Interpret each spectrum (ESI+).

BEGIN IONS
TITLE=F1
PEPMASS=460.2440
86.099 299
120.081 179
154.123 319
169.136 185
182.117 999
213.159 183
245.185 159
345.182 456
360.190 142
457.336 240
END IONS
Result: Best ion formula, uncertain: C24H34N3O6+. Estimated probability 0.60. Retention time: 3.7 min.
Peak assignments: 345.182 = C19H25N2O4+ | 182.117 = C10H16NO2+ | 154.123 = C9H16NO+ | 120.081 = C8H10N+

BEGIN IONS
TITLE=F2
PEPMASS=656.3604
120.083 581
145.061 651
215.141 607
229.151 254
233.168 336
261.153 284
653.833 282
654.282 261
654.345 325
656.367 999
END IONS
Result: Low-mass fragments fit 145.061 C5H9N2O3+. Retention time: 3.7 min.

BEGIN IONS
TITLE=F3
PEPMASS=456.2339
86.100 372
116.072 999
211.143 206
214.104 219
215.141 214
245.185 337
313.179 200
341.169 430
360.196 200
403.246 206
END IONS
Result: Low-mass fragments fit 116.072 C5H10NO2+. Retention time: 3.8 min.

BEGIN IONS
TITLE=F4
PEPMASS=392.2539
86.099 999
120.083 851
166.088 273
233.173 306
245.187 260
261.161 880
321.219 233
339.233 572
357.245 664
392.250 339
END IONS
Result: Best ion formula, uncertain: C21H34N3O4+. Retention time: 3.8 min.

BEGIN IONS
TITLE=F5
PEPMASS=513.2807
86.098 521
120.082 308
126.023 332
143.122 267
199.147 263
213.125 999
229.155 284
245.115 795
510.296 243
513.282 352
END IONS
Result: Not annotated. Retention time: 3.8 min.

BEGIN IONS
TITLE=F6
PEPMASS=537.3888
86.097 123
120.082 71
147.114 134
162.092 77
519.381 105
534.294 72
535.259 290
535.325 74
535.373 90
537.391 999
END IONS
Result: Composition C30H53N2O6+; not identified further. This scan alone may not settle the call. Retention time: 3.8 min.

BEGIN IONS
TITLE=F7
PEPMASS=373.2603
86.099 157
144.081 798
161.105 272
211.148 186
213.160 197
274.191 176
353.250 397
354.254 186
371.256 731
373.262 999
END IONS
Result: Composition C21H33N4O2+; not identified further. This scan alone may not settle the call. Retention time: 3.8 min.

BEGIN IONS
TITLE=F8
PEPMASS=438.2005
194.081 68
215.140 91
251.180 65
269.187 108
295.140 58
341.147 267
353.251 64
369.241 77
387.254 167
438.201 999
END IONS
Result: Best ion formula, uncertain: C22H29N3NaO5+. Another ion of the same compound would help confirm this. Estimated probability 0.74. Retention time: 3.8 min.
Peak assignments: 438.201 = precursor | 341.147 = C17H22N2NaO4+ | 251.180 = C19H23+ | 194.081 = C10H12NO3+

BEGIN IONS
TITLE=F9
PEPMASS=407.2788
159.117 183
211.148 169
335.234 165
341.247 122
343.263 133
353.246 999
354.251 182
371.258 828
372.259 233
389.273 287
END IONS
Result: Composition C24H39O5+; not identified further. This scan alone may not settle the call. Retention time: 3.8 min.

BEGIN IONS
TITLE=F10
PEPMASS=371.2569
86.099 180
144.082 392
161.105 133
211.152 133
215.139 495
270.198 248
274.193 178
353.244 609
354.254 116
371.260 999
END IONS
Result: Composition C24H35O3+; not identified further. This scan alone may not settle the call. Retention time: 3.8 min.

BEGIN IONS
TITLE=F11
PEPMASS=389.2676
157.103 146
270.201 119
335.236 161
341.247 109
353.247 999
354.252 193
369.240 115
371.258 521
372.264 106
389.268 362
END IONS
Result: Composition C24H37O4+; not identified further. Class: Steroids and steroid derivatives. This scan alone may not settle the call. Estimated probability 0.97. Retention time: 3.8 min.
Peak assignments: 389.268 = precursor | 371.258 = C24H35O3+ | 353.247 = C24H33O2+ | 335.236 = C24H31O+ | 157.103 = C12H13+
Chance of each structure: 3,12-Diketocholanic acid, CC(CCC(=O)O)C1CCC2C3CCC4CC(=O)CCC4(C)C3CC(=O)C12C as [M+H]+, p=9% | CC(CCC(=O)O)C1CCC2C3C(O)C(O)C4CC(O)CCC4(C)C3CC(O)C12C as [M+H-2H2O]+, p=6% | 3beta,7alpha,12alpha-Trihydroxychol-5-en-24-oic Acid, CC(CCC(=O)O)C1CCC2C3C(O)C=C4CC(O)CCC4(C)C3CC(O)C12C as [M+H-H2O]+, p=3% | 3,6-Diketocholanic acid, CC(CCC(=O)O)C1CCC2C3CC(=O)C4CC(=O)CCC4(C)C3CCC12C as [M+H]+, p=3% | not listed, p=79%

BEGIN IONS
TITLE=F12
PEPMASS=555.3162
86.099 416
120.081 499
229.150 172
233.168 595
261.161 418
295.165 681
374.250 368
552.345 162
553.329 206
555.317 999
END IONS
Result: Best ion formula, uncertain: C30H43N4O6+. Retention time: 3.9 min.

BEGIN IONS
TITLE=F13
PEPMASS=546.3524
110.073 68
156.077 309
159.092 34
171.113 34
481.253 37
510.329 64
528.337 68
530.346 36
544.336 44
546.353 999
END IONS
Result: C30H48N3O6+; most likely C30H47N3O6 as [M+H]+. No structure assigned. Estimated probability 0.81. Retention time: 3.9 min.
Peak assignments: 546.353 = precursor | 171.113 = C8H15N2O2+ | 159.092 = C10H11N2+ | 156.077 = C6H10N3O2+ | 110.073 = C5H8N3+

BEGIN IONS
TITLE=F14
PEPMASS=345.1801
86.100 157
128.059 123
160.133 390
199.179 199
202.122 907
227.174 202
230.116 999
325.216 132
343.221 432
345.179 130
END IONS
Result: Best ion formula, uncertain: C19H25N2O4+. This scan alone may not settle the call. Retention time: 3.9 min.

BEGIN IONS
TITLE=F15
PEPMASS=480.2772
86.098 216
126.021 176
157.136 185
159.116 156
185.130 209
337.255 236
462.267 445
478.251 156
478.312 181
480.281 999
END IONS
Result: Best ion formula, uncertain: C26H42NO5S+. Possibly formed in the source. Retention time: 3.9 min.

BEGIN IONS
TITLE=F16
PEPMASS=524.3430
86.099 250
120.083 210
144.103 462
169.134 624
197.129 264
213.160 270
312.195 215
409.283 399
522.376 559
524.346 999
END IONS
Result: Best ion formula, uncertain: C26H46N5O6+. This scan alone may not settle the call. Estimated probability 0.73. Retention time: 4.0 min.
Peak assignments: 524.346 = precursor | 409.283 = C21H37N4O4+ | 312.195 = C17H28O5+• | 213.160 = C11H21N2O2+ | 197.129 = C10H17N2O2+ | 169.134 = C9H17N2O+ | 144.103 = C7H14NO2+
Chance of each structure for C26H45N5O6 [M+H]+: CC(C)CC(NC(=O)C(N)C(C)C)C(=O)N1CCCC1C(=O)NC(C(=O)N1CCCC1C(=O)O)C(C)C, p=13% | CC(C)CC(NC(=O)C(NC(=O)C1CCCN1C(=O)C(N)C(C)C)C(C)C)C(=O)N1CCCC1C(=O)O, p=4% | not listed, p=83%

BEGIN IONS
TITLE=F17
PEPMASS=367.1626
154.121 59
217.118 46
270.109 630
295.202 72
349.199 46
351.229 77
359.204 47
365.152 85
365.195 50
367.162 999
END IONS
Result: Best ion formula, uncertain: C19H24N2NaO4+. This scan alone may not settle the call. Retention time: 4.0 min.

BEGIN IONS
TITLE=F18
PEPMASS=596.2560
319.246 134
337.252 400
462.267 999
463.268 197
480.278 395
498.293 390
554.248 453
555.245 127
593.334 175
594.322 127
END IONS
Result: Composition C26H46NO10S2+; not identified further. Class: Steroids and steroid derivatives. This scan alone may not settle the call. Estimated probability 0.97. Retention time: 4.0 min.
Peak assignments: 554.248 = C24H44NO9S2+ | 498.293 = C26H44NO6S+ | 319.246 = C21H35S+
Chance of each structure for C26H45NO10S2 [M+H]+: 3-Sulfocholyltaurine, CC(CCC(=O)NCCS(=O)(=O)O)C1CCC2C3C(O)CC4CC(OS(=O)(=O)O)CCC4(C)C3CC(O)C12C, p=17% | CC(CCC(=O)NCCS(=O)(=O)O)C1CCC2C3C(OS(=O)(=O)O)CC4CC(O)CCC4(C)C3CC(O)C12C, p=7% | CC(CCC(=O)NCCS(=O)(=O)O)C1CCC2C3C(OS(=O)(=O)O)C(O)C4CC(O)CCC4(C)C3CCC12C, p=3% | not listed, p=73%

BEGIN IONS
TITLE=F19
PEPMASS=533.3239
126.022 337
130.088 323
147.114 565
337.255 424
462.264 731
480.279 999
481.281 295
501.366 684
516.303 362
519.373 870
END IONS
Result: C26H49N2O7S+; most likely C26H45NO7S as [M+NH4]+. No structure assigned. Class: Steroids and steroid derivatives. Estimated probability 0.82. Retention time: 4.0 min.
Peak assignments: 516.303 = C26H46NO7S+ | 480.279 = C26H42NO5S+ | 147.114 = C6H15N2O2+

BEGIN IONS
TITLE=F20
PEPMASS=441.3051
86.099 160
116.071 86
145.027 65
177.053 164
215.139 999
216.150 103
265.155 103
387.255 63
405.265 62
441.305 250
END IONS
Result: Best ion formula, uncertain: C22H41N4O5+. This scan alone may not settle the call. Estimated probability 0.74. Retention time: 4.0 min.
Peak assignments: 441.305 = precursor | 265.155 = C14H21N2O3+ | 216.150 = C13H18N3+ | 215.139 = C10H19N2O3+ | 177.053 = C8H7N3O2+• | 116.071 = C5H10NO2+

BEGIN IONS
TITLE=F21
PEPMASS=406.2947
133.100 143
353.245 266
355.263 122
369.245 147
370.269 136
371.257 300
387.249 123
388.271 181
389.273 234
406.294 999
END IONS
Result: No confident match or formula. Retention time: 4.1 min.

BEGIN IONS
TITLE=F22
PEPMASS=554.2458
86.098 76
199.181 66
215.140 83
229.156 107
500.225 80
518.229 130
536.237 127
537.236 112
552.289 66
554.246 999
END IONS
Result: Precursor loses H2O to 536.237. Retention time: 4.1 min.

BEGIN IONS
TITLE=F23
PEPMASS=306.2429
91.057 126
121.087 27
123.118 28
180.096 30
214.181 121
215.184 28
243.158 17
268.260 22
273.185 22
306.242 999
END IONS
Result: Composition C19H32NO2+; not identified further. Retention time: 4.1 min.

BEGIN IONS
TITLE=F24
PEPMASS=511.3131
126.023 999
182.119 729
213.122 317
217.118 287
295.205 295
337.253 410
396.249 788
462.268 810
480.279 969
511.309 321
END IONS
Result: Best ion formula, uncertain: C25H43N4O7+. This scan alone may not settle the call. Retention time: 4.1 min.

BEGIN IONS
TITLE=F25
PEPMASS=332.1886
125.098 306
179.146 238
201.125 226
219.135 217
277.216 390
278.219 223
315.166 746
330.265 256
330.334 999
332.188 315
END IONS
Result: Best ion formula, uncertain: C16H30NO4S+. This scan alone may not settle the call. Some main peaks are unassigned, so the spectrum may be mixed. Retention time: 4.2 min.

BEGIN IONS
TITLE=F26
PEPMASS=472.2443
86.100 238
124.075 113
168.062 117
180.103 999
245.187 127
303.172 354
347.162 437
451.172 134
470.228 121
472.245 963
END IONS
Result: Best ion formula, uncertain: C25H34N3O6+. Estimated probability 0.58. Retention time: 4.2 min.
Peak assignments: 472.245 = precursor | 347.162 = C18H23N2O5+ | 303.172 = C17H23N2O3+ | 245.187 = C12H25N2O3+ | 180.103 = C10H14NO2+ | 168.062 = C3H10N3O5+ | 124.075 = C7H10NO+

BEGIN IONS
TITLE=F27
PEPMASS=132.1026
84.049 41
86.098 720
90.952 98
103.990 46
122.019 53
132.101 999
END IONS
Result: Composition C6H14NO2+; not identified further. This scan alone may not settle the call. Retention time: 4.2 min.

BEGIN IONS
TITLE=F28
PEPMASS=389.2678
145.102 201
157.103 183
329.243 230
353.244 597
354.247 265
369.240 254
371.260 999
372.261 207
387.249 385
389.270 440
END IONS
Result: Low-mass fragments fit 145.102 C11H13+. Retention time: 4.2 min.

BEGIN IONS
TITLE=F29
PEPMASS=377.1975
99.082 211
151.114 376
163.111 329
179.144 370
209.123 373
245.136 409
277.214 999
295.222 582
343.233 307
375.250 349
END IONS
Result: Unknown. Retention time: 4.2 min.

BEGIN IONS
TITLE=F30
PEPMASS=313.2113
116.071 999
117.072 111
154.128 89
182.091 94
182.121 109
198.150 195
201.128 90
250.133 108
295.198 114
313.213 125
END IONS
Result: C16H29N2O4+; most likely C16H28N2O4 as [M+H]+. No structure assigned. Estimated probability 0.79. Retention time: 4.2 min.
Peak assignments: 313.213 = precursor | 201.128 = C14H17O+ | 198.150 = C11H20NO2+ | 116.071 = C5H10NO2+

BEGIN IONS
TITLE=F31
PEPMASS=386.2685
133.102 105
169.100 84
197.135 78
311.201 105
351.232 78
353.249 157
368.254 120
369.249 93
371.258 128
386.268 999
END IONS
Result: Composition C24H36NO3+; not identified further. Retention time: 4.3 min.

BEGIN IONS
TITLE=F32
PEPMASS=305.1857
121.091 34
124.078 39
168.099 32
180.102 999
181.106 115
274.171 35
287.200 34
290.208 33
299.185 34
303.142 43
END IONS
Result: C17H25N2O3+; most likely C17H24N2O3 as [M+H]+. No structure assigned. This scan alone may not settle the call. Estimated probability 0.74. Retention time: 4.3 min.
Peak assignments: 180.102 = C10H14NO2+

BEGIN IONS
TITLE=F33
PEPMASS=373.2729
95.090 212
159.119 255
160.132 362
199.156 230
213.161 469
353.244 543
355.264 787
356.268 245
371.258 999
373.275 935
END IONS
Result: Precursor loses H2O to 355.264. Retention time: 4.3 min.

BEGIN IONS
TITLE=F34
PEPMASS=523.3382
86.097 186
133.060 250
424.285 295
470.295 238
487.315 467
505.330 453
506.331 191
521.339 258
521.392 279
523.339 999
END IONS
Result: Best ion formula, uncertain: C28H47N2O7+. Retention time: 4.3 min.

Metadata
Species: Mus musculus
Acquired on: maXis
Preparation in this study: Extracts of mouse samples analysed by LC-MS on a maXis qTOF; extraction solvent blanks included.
Model: STAM
Genotype: wild type
Title: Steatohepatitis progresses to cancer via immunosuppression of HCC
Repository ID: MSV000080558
